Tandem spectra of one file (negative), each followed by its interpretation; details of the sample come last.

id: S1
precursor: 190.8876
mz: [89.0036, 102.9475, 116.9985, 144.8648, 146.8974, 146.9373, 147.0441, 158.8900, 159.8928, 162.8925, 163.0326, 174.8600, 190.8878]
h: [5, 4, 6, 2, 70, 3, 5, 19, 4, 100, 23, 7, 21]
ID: Likely inorganic or metal-containing ion. Retention time: 38.2 min. Energy setting: 21.5.

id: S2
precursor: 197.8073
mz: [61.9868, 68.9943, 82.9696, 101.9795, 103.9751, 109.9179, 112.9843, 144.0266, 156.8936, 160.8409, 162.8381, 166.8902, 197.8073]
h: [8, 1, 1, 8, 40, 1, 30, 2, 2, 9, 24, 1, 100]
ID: Likely inorganic or metal-containing ion. Retention time: 38.2 min. Energy setting: 21.5.

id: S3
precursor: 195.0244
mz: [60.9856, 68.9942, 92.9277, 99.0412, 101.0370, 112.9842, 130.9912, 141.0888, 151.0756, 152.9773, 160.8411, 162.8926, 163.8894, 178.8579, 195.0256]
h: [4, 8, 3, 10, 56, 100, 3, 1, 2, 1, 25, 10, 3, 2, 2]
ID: Likely inorganic or metal-containing ion. Retention time: 38.2 min. Energy setting: 21.5.

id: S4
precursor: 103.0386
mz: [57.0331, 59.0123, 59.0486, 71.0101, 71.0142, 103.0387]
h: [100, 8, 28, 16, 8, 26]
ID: Losses from the precursor: CO2 to 59.0486, CH2O2 to 57.0331. Formula: undetermined. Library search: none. Retention time: 38.1 min. Energy setting: 21.5.

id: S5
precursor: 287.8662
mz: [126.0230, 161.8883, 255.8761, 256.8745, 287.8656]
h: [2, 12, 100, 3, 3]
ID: Likely inorganic or metal-containing ion. A better scan would help confirm this. Retention time: 38.2 min. Energy setting: 21.5.

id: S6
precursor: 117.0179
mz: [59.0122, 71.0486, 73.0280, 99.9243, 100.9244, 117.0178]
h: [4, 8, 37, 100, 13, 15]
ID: Likely inorganic or metal-containing ion. The spectrum may be mixed. Retention time: 38.2 min. Energy setting: 21.5.

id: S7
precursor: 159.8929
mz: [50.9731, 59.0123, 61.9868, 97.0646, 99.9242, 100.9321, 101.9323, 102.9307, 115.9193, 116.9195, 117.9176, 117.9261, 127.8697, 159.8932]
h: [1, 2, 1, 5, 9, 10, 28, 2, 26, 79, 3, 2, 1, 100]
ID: Likely inorganic or metal-containing ion. The spectrum may be mixed. Retention time: 38.1 min. Energy setting: 21.5.

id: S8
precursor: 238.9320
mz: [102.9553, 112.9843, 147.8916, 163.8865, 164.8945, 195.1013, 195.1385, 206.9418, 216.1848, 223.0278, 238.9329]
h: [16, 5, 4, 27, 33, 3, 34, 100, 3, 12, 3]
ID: Likely inorganic or metal-containing ion. Retention time: 38.2 min. Energy setting: 21.5.

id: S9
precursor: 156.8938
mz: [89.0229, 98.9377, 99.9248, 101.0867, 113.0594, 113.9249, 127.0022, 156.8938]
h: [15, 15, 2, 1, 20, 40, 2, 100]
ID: Likely inorganic or metal-containing ion. The spectrum may be mixed. Retention time: 38.2 min. Energy setting: 21.5.

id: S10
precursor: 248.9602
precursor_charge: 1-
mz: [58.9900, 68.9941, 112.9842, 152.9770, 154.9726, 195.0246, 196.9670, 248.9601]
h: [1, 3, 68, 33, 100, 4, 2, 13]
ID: Likely inorganic or metal-containing ion. Retention time: 38.1 min. Energy setting: 21.5.

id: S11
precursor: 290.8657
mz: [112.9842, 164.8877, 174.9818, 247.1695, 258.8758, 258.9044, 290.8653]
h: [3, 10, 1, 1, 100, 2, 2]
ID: Likely inorganic or metal-containing ion. A better scan would help confirm this. Retention time: 38.2 min. Energy setting: 21.5.

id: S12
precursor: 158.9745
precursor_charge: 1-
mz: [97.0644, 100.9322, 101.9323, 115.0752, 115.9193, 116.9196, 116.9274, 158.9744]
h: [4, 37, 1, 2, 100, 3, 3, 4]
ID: Likely inorganic or metal-containing ion. Retention time: 38.2 min. Energy setting: 21.5.

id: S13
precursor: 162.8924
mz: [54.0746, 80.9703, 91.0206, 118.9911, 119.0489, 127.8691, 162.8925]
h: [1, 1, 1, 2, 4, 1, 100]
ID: Likely inorganic or metal-containing ion. A better scan would help confirm this. Retention time: 38.2 min. Energy setting: 21.5.

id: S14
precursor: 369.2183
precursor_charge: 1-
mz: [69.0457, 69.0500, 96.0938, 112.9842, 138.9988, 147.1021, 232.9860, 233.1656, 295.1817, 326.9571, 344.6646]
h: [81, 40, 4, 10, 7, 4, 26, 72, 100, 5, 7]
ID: Ranked ion formulas (unconfirmed): C22H29N2O3-, score 0.81. The first would be C22H30N2O3 as [M-H]-. Assuming C22H29N2O3-: fragment formulas: 295.1817 C19H23N2O-, 233.1656 C14H21N2O-, 147.1021 C7H15O3-, 69.0457 C3H5N2-. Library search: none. Retention time: 38.1 min. Energy setting: 21.5.

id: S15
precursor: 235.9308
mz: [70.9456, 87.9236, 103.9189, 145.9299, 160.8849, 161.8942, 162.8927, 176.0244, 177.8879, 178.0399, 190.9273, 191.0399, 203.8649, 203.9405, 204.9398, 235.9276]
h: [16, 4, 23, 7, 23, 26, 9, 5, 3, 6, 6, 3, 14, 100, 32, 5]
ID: Likely inorganic or metal-containing ion. The spectrum may be mixed. Retention time: 38.2 min. Energy setting: 21.5.

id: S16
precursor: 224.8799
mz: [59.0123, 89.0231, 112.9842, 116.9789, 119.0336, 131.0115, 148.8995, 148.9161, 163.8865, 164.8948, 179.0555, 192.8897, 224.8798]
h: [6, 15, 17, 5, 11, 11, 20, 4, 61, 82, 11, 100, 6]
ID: Likely inorganic or metal-containing ion. The spectrum may be mixed. Retention time: 38.2 min. Energy setting: 21.5.

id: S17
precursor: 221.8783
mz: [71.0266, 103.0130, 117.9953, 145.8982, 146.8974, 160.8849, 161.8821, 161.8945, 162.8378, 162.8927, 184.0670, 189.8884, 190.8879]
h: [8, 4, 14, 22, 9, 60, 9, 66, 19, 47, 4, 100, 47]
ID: Likely inorganic or metal-containing ion. Retention time: 38.1 min. Energy setting: 21.5.

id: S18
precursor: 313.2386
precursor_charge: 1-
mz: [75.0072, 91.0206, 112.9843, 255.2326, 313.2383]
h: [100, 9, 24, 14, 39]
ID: Ion C18H33O4-, likely [M-H]- of C18H34O4; structure open. Much of the strong signal is not assigned to this ion. Retention time: 38.1 min. Energy setting: 21.5.

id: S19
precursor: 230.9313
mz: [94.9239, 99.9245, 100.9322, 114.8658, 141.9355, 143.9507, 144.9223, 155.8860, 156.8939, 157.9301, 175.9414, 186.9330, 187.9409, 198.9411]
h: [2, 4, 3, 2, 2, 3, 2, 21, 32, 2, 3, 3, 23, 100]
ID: Likely inorganic or metal-containing ion. Retention time: 38.2 min. Energy setting: 21.5.

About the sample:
Organism or sample type: Solanum lycopersicum
Acquired on: Thermo Q Exactive Plus Orbitrap
Extract: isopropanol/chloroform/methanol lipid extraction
Material: roots
Method: C30 reversed phase, negative mode
Strain: Moneymaker
Treatment: control (no waterlogging)
Data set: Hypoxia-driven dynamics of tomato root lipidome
